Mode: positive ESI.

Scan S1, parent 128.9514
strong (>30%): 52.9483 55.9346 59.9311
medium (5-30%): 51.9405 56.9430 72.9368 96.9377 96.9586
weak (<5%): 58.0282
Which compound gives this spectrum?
Reads as inorganic or metal-containing ion. Confidence 0.80.

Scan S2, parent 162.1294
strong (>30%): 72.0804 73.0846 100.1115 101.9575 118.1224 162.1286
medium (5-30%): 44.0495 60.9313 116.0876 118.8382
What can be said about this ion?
Neutral losses: C2H6O to 116.0876. Small ions: 100.1115 C6H14N+, 72.0804 C4H10N+, 44.0495 C2H6N+. No formula scored well. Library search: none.

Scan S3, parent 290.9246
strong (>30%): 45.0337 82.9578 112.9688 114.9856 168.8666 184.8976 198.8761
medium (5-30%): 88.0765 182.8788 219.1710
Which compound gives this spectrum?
Reads as inorganic or metal-containing ion. Confidence 0.80.

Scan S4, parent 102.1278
strong (>30%): 46.0650 [C2H8N+] 58.0652 [C3H8N+] 74.0964 [C4H12N+] 102.1274 [C6H16N+ (precursor)]
medium (5-30%): 72.0807 [C4H10N+] 73.9370
weak (<5%): 41.0381 [C3H5+]
Annotation?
Likely Triethylamine, CCN(CC)CC (C6H15N, [M+H]+). Class: Organonitrogen compounds. Confidence 0.80.
Chance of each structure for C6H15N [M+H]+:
- Triethylamine, CCN(CC)CC: 0.80
- other: 0.20

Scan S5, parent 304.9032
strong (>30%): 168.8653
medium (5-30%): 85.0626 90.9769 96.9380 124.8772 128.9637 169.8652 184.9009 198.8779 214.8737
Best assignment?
Reads as inorganic or metal-containing ion. Confidence 0.80.

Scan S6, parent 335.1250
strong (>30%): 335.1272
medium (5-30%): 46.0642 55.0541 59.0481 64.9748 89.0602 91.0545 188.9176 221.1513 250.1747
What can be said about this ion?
Small ions: 91.0545 C7H7+, 89.0602 C4H9O2+, 55.0541 C4H7+. No formula scored well. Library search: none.

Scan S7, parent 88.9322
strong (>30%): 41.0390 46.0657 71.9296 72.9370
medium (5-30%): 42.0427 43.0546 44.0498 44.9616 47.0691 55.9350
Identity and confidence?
Probably not a sample metabolite as such: iron adduct ion, FeHO2+. Confidence 0.97.

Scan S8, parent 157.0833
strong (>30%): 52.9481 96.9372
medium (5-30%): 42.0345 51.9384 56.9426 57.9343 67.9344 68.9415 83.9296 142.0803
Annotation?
Reads as inorganic or metal-containing ion. Confidence 0.80.

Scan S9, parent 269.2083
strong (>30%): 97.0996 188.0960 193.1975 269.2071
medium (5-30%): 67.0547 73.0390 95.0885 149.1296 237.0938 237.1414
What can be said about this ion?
Small ions: 67.0547 C5H7+. No formula scored well. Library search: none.

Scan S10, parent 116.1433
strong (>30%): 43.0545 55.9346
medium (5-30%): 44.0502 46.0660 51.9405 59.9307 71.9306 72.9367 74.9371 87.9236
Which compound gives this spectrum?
Tentative composition C7H18N+. This spectrum alone may not be enough to confirm it. Much of the strong signal is not assigned to this ion.

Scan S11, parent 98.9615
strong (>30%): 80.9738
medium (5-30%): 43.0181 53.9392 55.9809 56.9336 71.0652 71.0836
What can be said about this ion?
Reads as inorganic or metal-containing ion. Confidence 0.80.

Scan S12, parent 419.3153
strong (>30%): 57.0701 [C4H9+] 71.0860 [C5H11+] 85.1012 [C6H13+]
medium (5-30%): 43.0548 [C3H7+] 58.0715 64.9781 72.0884 149.0226 [C8H5O3+] 239.0775 399.0710
What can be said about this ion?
Tentatively Diisononyl phthalate, CC(C)CCCCCCOC(=O)c1ccccc1C(=O)OCCCCCCC(C)C or a related isomer (C26H42O4, [M+H]+). Confidence 0.67.
Chance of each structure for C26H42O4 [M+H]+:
- Diisononyl phthalate, CC(C)CCCCCCOC(=O)c1ccccc1C(=O)OCCCCCCC(C)C: 0.67
- Bis(3,5,5-trimethylhexyl) phthalate, CC(CCOC(=O)c1ccccc1C(=O)OCCC(C)CC(C)(C)C)CC(C)(C)C: 0.08
- other: 0.25

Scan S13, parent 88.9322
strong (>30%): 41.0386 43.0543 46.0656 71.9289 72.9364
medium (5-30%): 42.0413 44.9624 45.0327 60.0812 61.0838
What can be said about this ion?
Probably not a sample metabolite as such: iron adduct ion, FeHO2+. Confidence 0.97.

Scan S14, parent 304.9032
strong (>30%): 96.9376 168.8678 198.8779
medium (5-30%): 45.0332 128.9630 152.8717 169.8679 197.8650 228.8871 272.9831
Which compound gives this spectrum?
Reads as inorganic or metal-containing ion. Confidence 0.80.

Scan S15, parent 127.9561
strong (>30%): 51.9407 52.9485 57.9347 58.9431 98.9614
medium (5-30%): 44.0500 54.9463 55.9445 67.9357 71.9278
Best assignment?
Reads as inorganic or metal-containing ion. Confidence 0.80.

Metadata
Organism: Homo sapiens
Instrument: 6545 Q-TOF LC/MS
Study: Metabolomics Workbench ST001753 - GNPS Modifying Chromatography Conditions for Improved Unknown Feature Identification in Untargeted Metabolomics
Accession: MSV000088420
